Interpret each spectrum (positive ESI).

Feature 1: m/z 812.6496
strong (>30%): 474.4062 [C27H57NO3P+]
medium (5-30%): 339.3202 390.3057 392.3265 446.3848 794.6725
Result: Ion formula probably C47H91NO7P+. Estimated probability 0.50. It comes off at 3897 s.

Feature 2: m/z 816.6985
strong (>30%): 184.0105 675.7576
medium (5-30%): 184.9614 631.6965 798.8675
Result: Ion formula probably C47H96N2O6P+. The selected precursor is its M+1 isotope peak. It comes off at 3898 s.

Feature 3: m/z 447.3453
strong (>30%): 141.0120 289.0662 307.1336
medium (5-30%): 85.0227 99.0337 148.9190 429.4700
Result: Ion formula probably C28H47O4+. This scan alone may not settle the call. Some main peaks are unassigned, so the spectrum may be mixed. It comes off at 3900 s.

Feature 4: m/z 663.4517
strong (>30%): 495.2658 [C30H40O4P+] 551.3284 [C34H48O4P+]
medium (5-30%): 439.2033 [C26H32O4P+] 607.3909 [C38H56O4P+ (C4H8 lost)]
Result: Likely Tris(2,4-di-tert-butylphenyl)phosphate, CC(C)(C)c1ccc(OP(=O)(Oc2ccc(C(C)(C)C)cc2C(C)(C)C)Oc2ccc(C(C)(C)C)cc2C(C)(C)C)c(C(C)(C)C)c1 or a close isomer (C42H63O4P, [M+H]+). Likely class: Organic phosphoric acids and derivatives. Estimated probability 0.75. It comes off at 3902 s.
Structure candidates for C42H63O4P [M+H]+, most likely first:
- Tris(2,4-di-tert-butylphenyl)phosphate, CC(C)(C)c1ccc(OP(=O)(Oc2ccc(C(C)(C)C)cc2C(C)(C)C)Oc2ccc(C(C)(C)C)cc2C(C)(C)C)c(C(C)(C)C)c1 (40%)
- tris(3,5-ditert-butylphenyl) phosphate, CC(C)(C)c1cc(OP(=O)(Oc2cc(C(C)(C)C)cc(C(C)(C)C)c2)Oc2cc(C(C)(C)C)cc(C(C)(C)C)c2)cc(C(C)(C)C)c1 (4%)
- other (56%)

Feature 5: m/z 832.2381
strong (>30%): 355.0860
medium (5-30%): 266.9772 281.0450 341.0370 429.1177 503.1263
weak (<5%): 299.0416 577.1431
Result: Reads as siloxane background ion. This scan alone may not settle the call. Estimated probability 0.93. It comes off at 3907 s.

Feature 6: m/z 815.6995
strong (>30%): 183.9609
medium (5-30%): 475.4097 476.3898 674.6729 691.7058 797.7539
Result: Ion formula probably C47H96N2O6P+. This scan alone may not settle the call. Some main peaks are unassigned, so the spectrum may be mixed. It comes off at 3909 s.

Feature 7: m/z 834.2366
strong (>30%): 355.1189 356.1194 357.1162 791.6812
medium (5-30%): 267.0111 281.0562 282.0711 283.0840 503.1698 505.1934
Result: Reads as siloxane background ion. This scan alone may not settle the call. Estimated probability 0.93. It comes off at 3912 s.

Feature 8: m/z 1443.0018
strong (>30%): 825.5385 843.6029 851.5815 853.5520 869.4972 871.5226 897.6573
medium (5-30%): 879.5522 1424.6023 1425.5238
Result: Ion formula probably C79H146NO17P2+. Some main peaks are unassigned, so the spectrum may be mixed. It comes off at 3915 s.

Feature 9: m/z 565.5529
strong (>30%): 95.0853 [C7H11+] 109.1010 [C8H13+] 239.2370 [C16H31O+] 565.5583 [precursor]
medium (5-30%): 97.1009 [C7H13+] 111.1168 [C8H15+] 123.1167 [C9H15+] 282.2789 297.2785 [C19H37O2+] 310.3102
Result: Ion formula probably C37H73O3+. This ion alone may not settle the call. Estimated probability 0.59. It comes off at 3916 s.

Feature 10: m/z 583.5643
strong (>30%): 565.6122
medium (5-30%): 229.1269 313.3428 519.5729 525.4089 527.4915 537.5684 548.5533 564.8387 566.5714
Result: Ion formula probably C37H75O4+. This scan alone may not settle the call. It comes off at 3919 s.

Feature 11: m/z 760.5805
strong (>30%): 184.0165 [C7H7NO3P+]
medium (5-30%): 392.3221 420.3832 [C27H50NO2+] 448.4016 [C25H54NO5+] 524.6672 741.8470 742.7800
weak (<5%): 369.3358 [C23H45O3+] 619.7177
Result: Ion formula probably C42H83NO8P+. This scan alone may not settle the call. Estimated probability 0.65. It comes off at 3920 s.

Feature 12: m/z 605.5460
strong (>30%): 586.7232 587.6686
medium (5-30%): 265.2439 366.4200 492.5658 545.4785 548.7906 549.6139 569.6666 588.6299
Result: Reads as inorganic or metal-containing ion. Estimated probability 0.65. It comes off at 3920 s.

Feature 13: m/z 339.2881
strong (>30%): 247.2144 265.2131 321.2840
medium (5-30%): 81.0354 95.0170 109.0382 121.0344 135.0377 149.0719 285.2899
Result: The ion is C21H39O3+. This scan alone may not settle the call. Some main peaks are unassigned, so the spectrum may be mixed. It comes off at 3921 s.

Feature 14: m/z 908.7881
strong (>30%): 95.0853 [C7H11+] 109.1010 [C8H13+] 123.1168 [C9H15+] 245.2263 [C18H29+] 263.2369 [C18H31O+] 313.2736 [C19H37O3+] 575.5035 [C37H67O4+] 593.5134 [C37H69O5+] 617.5131
medium (5-30%): 467.3728 [C28H51O5+]
Result: Ion formula probably C55H106NO8+. It comes off at 3923 s.

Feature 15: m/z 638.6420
strong (>30%): 284.2948 [C18H38NO+] 620.6336 [C41H82NO2+ (H2O lost)]
medium (5-30%): 266.2844 [C18H36N+] 268.3001 [C18H38N+] 302.3054 [C18H40NO2+] 354.3731 [C23H48NO+] 602.6234 [C41H80NO+ (2 H2O lost)]
Result: Probably Cer 41:0;O2, C41H83NO3, as [M+H]+. Estimated probability 0.82. It comes off at 3924 s.

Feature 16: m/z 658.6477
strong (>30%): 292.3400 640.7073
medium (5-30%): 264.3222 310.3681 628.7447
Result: The ion is C44H84NO2+. This scan alone may not settle the call. Some main peaks are unassigned, so the spectrum may be mixed. It comes off at 3925 s.

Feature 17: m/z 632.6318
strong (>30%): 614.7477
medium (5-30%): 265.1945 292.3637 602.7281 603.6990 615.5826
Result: The ion is C42H82NO2+. This scan alone may not settle the call. Some main peaks are unassigned, so the spectrum may be mixed. It comes off at 3932 s.

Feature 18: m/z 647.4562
strong (>30%): 647.4584 [precursor]
medium (5-30%): 441.2921
weak (<5%): 147.1170 [C11H15+] 189.1641 [C14H21+] 291.1148 [C16H20O3P+] 347.1775 [C20H28O3P+] 385.2294 403.2399 [C24H36O3P+] 442.2951 591.3965 [C38H56O3P+ (C4H8 lost)]
Result: [M+H]+ of C42H63O3P; best candidate, uncertain: Irgafos 168, CC(C)(C)c1ccc(OP(Oc2ccc(C(C)(C)C)cc2C(C)(C)C)Oc2ccc(C(C)(C)C)cc2C(C)(C)C)c(C(C)(C)C)c1. Likely class: Benzene and substituted derivatives. Estimated probability 0.61. It comes off at 3932 s.
Structure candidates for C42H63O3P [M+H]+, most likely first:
- Irgafos 168, CC(C)(C)c1ccc(OP(Oc2ccc(C(C)(C)C)cc2C(C)(C)C)Oc2ccc(C(C)(C)C)cc2C(C)(C)C)c(C(C)(C)C)c1 (61%)
- tris(3,5-ditert-butylphenyl) phosphite, CC(C)(C)c1cc(OP(Oc2cc(C(C)(C)C)cc(C(C)(C)C)c2)Oc2cc(C(C)(C)C)cc(C(C)(C)C)c2)cc(C(C)(C)C)c1 (7%)
- other (32%)

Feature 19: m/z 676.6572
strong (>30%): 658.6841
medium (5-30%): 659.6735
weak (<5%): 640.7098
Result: Reads as inorganic or metal-containing ion. Estimated probability 0.65. It comes off at 3935 s.

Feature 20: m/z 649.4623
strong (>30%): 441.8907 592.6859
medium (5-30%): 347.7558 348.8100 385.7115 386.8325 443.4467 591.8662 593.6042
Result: Ion formula probably C42H64O3P+. The selected precursor is its M+2 isotope peak. It comes off at 3935 s.

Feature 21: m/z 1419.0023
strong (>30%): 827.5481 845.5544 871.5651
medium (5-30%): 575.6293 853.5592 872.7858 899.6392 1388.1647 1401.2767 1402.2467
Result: Ion formula probably C77H146NO17P2+. Some main peaks are unassigned, so the spectrum may be mixed. It comes off at 3939 s.

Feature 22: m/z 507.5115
strong (>30%): 453.4674 [C30H61O2+ (C4H6 lost)]
medium (5-30%): 95.0855 [C7H11+] 97.1011 [C7H13+] 109.1012 [C8H13+] 111.1169 [C8H15+] 123.1170 [C9H15+] 137.1327 [C10H17+] 139.1121 [C9H15O+] 153.1277 [C10H17O+] 454.4714
Result: Ion formula probably C34H67O2+. Estimated probability 0.52. It comes off at 3943 s.

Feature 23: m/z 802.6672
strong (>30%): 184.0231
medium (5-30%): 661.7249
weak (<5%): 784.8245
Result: Ion formula probably C46H93NO7P+. This scan alone may not settle the call. It comes off at 3945 s.

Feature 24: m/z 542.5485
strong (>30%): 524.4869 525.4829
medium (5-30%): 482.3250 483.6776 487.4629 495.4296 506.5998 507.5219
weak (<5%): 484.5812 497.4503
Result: Ion formula probably C34H72NO3+. This scan alone may not settle the call. It comes off at 3946 s.

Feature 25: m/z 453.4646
strong (>30%): 95.0854 [C7H11+] 97.1011 [C7H13+] 103.0753 [C5H11O2+] 121.1013 [C9H13+] 125.0963 [C8H13O+] 135.1171 [C10H15+] 139.1120 [C9H15O+] 149.1328 [C11H17+] 153.1277 [C10H17O+] 453.4673 [precursor]
Result: Ion formula probably C30H61O2+. Likely class: Fatty Acyls. Estimated probability 0.81. It comes off at 3946 s.

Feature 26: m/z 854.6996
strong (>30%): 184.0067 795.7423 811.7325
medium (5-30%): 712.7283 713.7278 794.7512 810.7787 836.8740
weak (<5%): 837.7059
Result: Ion formula probably C50H97NO7P+. This scan alone may not settle the call. It comes off at 3947 s.

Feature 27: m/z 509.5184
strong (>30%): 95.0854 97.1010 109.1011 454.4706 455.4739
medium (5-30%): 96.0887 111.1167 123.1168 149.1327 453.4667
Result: By mass alone: 149.1327 C11H17+, 123.1168 C9H15+, 111.1167 C8H15+, 109.1011 C8H13+, 97.1010 C7H13+, 95.0854 C7H11+. No formula scored well. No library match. It comes off at 3951 s.

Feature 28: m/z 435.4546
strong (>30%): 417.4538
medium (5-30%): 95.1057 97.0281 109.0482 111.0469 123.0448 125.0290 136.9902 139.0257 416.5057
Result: The ion is C30H59O+. This scan alone may not settle the call. Some main peaks are unassigned, so the spectrum may be mixed. It comes off at 3952 s.

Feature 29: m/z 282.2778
strong (>30%): 95.0853 [C7H11+] 97.1009 [C7H13+] 109.1010 [C8H13+] 111.1167 [C8H15+] 114.0913 [C6H12NO+] 121.1011 [C9H13+] 135.1168 [C10H15+] 149.1325 [C11H17+] 247.2420 [C18H31+ (H2O + NH3 lost)] 282.2792 [precursor]
Result: Likely formula C18H35NO ([M+H]+, ion C18H36NO+). Likely class: Fatty Acyls. Estimated probability 0.80. It comes off at 3961 s.

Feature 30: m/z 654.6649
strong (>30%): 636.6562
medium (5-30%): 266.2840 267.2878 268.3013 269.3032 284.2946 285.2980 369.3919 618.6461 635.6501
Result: Ion formula probably C42H86NO3+. The selected precursor is its M+2 isotope peak. It comes off at 3967 s.

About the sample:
Species: Homo sapiens
MS platform: LTQ Orbitrap Velos
Preparation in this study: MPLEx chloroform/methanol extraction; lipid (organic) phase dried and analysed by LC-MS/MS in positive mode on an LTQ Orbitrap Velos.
This injection: time: 18 hours; material: Calu-3 2B4 cells; method: lipidomics, positive mode; treatment: MERS-CoV delta35 mutant infection
Project: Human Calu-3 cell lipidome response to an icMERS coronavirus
